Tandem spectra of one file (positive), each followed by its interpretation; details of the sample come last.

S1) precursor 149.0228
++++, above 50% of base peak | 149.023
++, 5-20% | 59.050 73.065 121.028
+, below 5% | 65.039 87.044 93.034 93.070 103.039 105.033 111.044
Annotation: Composition C8H5O3+; not identified further. Elutes at 9.3 min.

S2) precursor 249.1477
++++, above 50% of base peak | 249.148 [C15H21O3+ (precursor)]
++, 5-20% | 119.086 [C9H11+ (C6H10O3 lost)] 147.080 [C10H11O+ (C5H10O2 lost)] 161.096 [C11H13O+ (C4H8O2 lost)] 175.076 [C11H11O2+ (C4H10O lost)] 175.148 [C13H19+ (C2H2O3 lost)] 185.132 [C14H17+ (CH2O2 + H2O lost)] 193.085 [C11H13O3+ (C4H8 lost)] 203.143 [C14H19O+ (CH2O2 lost)] 231.137 [C15H19O2+ (H2O lost)]
+, below 5% | 93.070 [C7H9+ (C8H12O3 lost)] 133.101 [C10H13+ (C5H8O3 lost)] 145.100 [C11H13+ (C4H8O3 lost)] 165.090 [C10H13O2+ (C5H8O lost)]
Annotation: Likely formula C15H20O3 ([M+H]+, ion C15H21O3+). This scan alone may not settle the call. (p = 0.79). Elutes at 9.3 min.
Structure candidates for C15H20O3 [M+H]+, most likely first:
  parthenolide, C=C1C(=O)OC2C1CCC(C)=CCCC1(C)OC21 25%
  Damsin, C=C1C(=O)OC2C1CCC(C)C1CCC(=O)C12C 10%
  CC1=CC2CC34OC5OC5C3(O4)C(C)(C)C2CC1 3%
  other 62%

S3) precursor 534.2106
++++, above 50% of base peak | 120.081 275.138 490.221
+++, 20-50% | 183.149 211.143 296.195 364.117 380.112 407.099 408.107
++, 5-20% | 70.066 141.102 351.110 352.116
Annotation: Losses from the precursor: CO2 to 490.221. Low-mass fragments fit 141.102 C7H13N2O+, 120.081 C8H10N+, 70.066 C4H8N+. Commonly read as 120.081 (phenylalanine immonium), though other structures fit. No formula scored well. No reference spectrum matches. Elutes at 9.4 min.

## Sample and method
Listed for the study as a whole: Bacteria, Fungi
Acquired on: Q Exactive Plus
Setting: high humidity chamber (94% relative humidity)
Material: building material coupon swab
Dataset: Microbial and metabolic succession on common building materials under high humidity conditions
